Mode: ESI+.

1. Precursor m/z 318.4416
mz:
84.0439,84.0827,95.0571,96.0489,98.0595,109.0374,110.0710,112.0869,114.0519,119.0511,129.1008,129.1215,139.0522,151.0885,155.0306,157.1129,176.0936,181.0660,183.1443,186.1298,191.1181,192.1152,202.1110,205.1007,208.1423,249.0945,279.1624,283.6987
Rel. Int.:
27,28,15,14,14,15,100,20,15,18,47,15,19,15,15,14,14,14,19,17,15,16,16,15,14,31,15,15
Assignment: Low-mass fragments fit 84.0439 C4H6NO+. Possible markers: 84.0439 (glutamate or glutamine fragment). It comes off at 2.5 min.

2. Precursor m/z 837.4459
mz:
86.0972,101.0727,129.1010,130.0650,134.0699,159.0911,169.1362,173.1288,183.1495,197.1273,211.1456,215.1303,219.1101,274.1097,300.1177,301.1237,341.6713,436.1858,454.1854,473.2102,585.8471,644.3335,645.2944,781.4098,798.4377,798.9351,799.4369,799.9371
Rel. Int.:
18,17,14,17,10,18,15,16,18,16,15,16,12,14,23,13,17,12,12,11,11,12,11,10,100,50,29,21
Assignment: Low-mass fragments fit 159.0911 C10H11N2+, 130.0650 C9H8N+, 86.0972 C5H12N+. Possible markers: 159.0911 (tryptophan immonium), 130.0650 (indole methylene), 86.0972 (leucine or isoleucine immonium). It comes off at 6.3 min.

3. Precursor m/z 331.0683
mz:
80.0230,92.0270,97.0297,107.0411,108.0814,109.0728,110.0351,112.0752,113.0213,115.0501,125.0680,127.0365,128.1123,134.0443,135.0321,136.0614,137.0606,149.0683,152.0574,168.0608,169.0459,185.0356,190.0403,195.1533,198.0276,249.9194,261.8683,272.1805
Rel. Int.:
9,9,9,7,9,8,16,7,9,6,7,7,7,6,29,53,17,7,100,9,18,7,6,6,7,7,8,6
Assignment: Low-mass fragments fit 137.0606 C8H9O2+, 108.0814 C7H10N+, 80.0230 C3H2N3+. It comes off at 2.4 min.

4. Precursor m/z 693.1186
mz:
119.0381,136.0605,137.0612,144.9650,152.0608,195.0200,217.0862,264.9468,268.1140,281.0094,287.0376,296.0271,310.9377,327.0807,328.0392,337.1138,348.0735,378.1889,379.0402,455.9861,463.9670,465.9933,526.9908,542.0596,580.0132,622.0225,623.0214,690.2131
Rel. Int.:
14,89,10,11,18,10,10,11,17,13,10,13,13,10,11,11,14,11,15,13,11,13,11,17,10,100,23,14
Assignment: Ion formula probably C20H27N10O14P2+. Confidence 0.61. It comes off at 1.5 min.
Assigned peaks: 152.0608 = C12H8+•; 580.0132 = C17H12N9O11P2+
Structure candidates for C20H26N10O14P2 [M+H]+, most likely first: 22% Nc1nc2c(ncn2C2OC(COP(=O)(O)OC3C(COP(=O)(O)O)OC(n4cnc5c(N)ncnc54)C3O)C(O)C2O)c(=O)[nH]1; 8% Guanosine diphosphate adenosine, Nc1nc(=O)c2ncn(C3OC(COP(=O)(O)OC4C(CO)OC(n5cnc6c(N)ncnc65)C4OP(=O)(O)O)C(O)C3O)c2[nH]1; 5% Nc1ncnc2c1ncn2C1OC(COP(=O)(O)OP(=O)(O)OCC2OC(Nc3nc4nc[nH]c4c(=O)[nH]3)C(O)C2O)C(O)C1O; 4% Nc1nc2c(ncn2C2OC(CO)C(O)C2OP(=O)(O)OCC2OC(n3cnc4c(N)ncnc43)C(O)C2OP(=O)(O)O)c(=O)[nH]1; 61% other

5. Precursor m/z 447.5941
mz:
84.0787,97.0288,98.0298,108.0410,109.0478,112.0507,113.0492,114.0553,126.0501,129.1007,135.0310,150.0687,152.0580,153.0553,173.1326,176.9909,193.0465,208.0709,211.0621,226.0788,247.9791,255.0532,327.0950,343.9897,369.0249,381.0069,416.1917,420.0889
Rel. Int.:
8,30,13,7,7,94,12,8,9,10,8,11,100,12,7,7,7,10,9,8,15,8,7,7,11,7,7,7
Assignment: Low-mass fragments fit 173.1326 C13H17+, 114.0553 C5H8NO2+, 97.0288 C5H5O2+. It comes off at 3.4 min.

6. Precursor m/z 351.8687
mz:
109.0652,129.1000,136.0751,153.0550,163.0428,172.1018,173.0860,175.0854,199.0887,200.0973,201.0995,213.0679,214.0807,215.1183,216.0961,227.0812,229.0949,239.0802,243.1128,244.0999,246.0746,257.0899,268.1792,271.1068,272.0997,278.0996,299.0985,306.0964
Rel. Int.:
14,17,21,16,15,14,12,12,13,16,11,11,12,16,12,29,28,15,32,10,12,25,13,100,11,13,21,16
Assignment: Unassigned. It comes off at 4.0 min.

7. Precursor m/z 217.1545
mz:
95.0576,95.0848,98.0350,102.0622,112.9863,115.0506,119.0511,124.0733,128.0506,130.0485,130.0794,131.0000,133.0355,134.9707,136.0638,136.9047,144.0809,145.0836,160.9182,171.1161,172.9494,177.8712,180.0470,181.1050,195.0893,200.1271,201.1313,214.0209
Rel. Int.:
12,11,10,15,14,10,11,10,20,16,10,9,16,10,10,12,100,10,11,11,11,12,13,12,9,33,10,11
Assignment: Ion formula probably C10H21N2O3+. This spectrum alone may not be enough to confirm it. Some main peaks are unassigned, so the spectrum may be mixed. It comes off at 3.8 min.

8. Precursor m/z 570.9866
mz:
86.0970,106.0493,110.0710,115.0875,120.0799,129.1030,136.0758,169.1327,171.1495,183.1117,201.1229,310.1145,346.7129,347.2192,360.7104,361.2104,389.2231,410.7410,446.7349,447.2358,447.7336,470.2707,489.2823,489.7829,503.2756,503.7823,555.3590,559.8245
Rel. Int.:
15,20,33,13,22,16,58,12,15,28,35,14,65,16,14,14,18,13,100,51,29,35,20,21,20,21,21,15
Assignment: Low-mass fragments fit 115.0875 C5H11N2O+, 106.0493 C3H8NO3+, 86.0970 C5H12N+. It comes off at 5.2 min.

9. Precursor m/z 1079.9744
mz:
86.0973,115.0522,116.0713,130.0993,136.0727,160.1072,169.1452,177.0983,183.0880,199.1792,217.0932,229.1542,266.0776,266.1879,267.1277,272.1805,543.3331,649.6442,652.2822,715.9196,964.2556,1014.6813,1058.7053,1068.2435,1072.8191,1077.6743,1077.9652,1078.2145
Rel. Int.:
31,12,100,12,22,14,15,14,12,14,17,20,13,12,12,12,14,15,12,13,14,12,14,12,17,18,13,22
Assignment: Low-mass fragments fit 160.1072 C6H14N3O2+, 116.0713 C5H10NO2+, 86.0973 C5H12N+. Possible markers: 86.0973 (leucine or isoleucine immonium). It comes off at 6.9 min.

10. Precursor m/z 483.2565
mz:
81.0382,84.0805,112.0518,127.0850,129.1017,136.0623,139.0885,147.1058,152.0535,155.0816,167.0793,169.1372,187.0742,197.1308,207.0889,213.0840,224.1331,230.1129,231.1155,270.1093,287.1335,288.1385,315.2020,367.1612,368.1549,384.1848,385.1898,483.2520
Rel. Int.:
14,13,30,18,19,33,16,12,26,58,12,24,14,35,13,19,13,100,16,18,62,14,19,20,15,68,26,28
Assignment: Low-mass fragments fit 84.0805 C5H10N+. It comes off at 3.5 min.

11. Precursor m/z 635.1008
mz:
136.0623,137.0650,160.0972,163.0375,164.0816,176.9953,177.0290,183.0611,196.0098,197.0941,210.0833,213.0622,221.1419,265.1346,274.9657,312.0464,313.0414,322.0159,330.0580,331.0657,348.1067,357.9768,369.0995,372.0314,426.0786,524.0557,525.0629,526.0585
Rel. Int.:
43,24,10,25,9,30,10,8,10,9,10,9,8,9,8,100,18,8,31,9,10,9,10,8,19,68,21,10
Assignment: Ion formula probably C19H25N8O13P2+. Confidence 0.53. It comes off at 1.6 min.
Assigned peaks: 160.0972 = C7H14NO3+

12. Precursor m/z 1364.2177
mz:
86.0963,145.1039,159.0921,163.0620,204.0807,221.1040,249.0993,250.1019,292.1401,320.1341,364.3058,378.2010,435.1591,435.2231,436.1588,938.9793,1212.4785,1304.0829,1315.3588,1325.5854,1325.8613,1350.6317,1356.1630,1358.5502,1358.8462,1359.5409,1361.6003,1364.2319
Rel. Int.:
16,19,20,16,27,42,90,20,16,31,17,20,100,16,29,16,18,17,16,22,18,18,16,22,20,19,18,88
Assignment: Low-mass fragments fit 86.0963 C5H12N+. Possible markers: 86.0963 (leucine or isoleucine immonium). It comes off at 5.6 min.

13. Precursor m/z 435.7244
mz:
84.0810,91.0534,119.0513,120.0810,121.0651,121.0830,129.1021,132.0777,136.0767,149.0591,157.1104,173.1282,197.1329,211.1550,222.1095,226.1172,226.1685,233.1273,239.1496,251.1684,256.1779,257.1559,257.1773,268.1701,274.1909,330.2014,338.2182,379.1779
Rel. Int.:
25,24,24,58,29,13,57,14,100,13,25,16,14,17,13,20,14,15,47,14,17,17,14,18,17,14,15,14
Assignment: Low-mass fragments fit 136.0767 C8H10NO+, 120.0810 C8H10N+, 84.0810 C5H10N+. Possible markers: 136.0767 (tyrosine immonium), 120.0810 (phenylalanine immonium), 84.0810 (lysine or pipecolate immonium). It comes off at 4.6 min.

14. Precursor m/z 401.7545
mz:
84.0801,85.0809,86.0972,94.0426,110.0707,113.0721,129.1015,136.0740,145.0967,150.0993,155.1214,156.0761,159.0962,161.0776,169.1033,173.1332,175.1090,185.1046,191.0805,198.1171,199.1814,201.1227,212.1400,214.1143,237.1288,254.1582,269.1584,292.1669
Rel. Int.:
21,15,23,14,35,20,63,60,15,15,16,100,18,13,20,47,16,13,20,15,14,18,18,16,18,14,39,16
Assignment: Low-mass fragments fit 173.1332 C13H17+, 86.0972 C5H12N+, 84.0801 C5H10N+. Possible markers: 86.0972 (leucine or isoleucine immonium), 84.0801 (lysine or pipecolate immonium). It comes off at 4.5 min.

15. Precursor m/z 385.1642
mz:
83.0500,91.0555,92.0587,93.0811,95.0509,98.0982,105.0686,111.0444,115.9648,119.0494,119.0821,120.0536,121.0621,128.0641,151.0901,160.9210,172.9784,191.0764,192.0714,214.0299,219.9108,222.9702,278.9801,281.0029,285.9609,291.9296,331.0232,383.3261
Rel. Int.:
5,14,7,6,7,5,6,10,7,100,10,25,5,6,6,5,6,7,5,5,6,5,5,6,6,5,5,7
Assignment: Ion formula probably C22H25O6+. Confidence 0.55. It comes off at 8.2 min.
Assigned peaks: 83.0500 = C5H7O+; 105.0686 = C8H9+; 111.0444 = C6H7O2+; 119.0494 = C8H7O+
Structure candidates for C22H24O6 [M+H]+, most likely first: 21% Cc1ccc(OCOC2COC3C(OC(=O)c4ccc(C)cc4)COC23)cc1; 6% COC1CC(OC(=O)c2ccc(C)cc2)C(OC(=O)c2ccc(C)cc2)CO1; 73% other

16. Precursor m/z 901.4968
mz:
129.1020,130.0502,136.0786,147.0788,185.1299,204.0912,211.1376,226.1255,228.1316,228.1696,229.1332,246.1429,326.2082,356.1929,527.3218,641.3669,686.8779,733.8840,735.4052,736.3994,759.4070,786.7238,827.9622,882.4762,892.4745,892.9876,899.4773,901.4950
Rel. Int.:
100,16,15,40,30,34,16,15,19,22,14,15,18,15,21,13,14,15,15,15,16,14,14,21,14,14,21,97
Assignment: Low-mass fragments fit 130.0502 C5H8NO3+. It comes off at 5.1 min.

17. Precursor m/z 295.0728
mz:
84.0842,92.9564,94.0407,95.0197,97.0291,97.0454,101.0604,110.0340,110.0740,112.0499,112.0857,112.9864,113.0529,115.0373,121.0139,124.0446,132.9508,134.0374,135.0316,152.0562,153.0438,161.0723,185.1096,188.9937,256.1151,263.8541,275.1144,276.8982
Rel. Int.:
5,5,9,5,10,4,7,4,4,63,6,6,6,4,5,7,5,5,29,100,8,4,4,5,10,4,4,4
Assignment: Low-mass fragments fit 101.0604 C5H9O2+, 97.0291 C5H5O2+. It comes off at 2.4 min.

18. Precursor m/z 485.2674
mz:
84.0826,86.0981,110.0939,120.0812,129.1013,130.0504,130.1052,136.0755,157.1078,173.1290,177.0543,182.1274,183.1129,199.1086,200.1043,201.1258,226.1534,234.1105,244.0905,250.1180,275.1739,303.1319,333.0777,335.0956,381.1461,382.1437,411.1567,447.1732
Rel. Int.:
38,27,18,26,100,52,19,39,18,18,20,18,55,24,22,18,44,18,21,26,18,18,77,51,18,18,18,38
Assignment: Low-mass fragments fit 130.0504 C5H8NO3+, 120.0812 C8H10N+. Possible markers: 120.0812 (phenylalanine immonium). It comes off at 4.7 min.

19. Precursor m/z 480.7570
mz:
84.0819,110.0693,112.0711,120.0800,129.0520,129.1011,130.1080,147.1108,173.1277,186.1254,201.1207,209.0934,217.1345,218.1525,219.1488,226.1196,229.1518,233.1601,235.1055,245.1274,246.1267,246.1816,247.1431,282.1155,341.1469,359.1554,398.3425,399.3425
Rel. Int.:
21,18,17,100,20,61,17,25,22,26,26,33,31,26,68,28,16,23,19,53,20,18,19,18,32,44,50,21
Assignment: Low-mass fragments fit 84.0819 C5H10N+. Possible markers: 84.0819 (lysine or pipecolate immonium). It comes off at 6.0 min.

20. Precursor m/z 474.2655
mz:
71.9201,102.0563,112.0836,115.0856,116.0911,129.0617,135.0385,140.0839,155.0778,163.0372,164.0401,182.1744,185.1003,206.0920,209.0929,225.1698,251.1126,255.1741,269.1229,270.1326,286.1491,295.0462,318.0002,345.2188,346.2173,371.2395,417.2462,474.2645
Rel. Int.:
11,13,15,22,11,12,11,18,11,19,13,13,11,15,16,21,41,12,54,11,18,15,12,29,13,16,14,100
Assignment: Low-mass fragments fit 115.0856 C5H11N2O+. It comes off at 1.8 min.

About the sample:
Source: Solanum tuberosum
Instrument: maXis Impact
Flesh color: White
Treatment: Microwaved
Strain: Atlantic
Material: potato tuber
Method: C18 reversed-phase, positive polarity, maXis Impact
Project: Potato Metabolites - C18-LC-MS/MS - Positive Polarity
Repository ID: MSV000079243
